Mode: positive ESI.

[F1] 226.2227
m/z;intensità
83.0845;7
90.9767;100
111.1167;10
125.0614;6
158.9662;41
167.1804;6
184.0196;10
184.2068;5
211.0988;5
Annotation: No confident match or formula. Eluted at 10.3 min.

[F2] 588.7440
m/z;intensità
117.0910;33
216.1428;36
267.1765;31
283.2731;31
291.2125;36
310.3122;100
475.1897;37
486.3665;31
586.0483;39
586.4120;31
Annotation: By mass alone: 117.0910 C6H13O2+. Eluted at 9.0 min.

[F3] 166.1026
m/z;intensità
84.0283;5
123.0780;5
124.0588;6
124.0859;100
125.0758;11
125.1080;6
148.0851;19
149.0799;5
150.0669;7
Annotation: Unassigned. Eluted at 10.5 min.

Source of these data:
Organism or sample type: Homo sapiens
Acquired on: maXis impact HD
Preparation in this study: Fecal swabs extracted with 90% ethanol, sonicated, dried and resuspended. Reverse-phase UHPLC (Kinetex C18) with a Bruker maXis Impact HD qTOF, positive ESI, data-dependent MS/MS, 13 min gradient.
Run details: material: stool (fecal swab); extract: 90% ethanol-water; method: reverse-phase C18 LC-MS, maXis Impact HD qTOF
Study: American Gut Phase 1 - Metabolomics
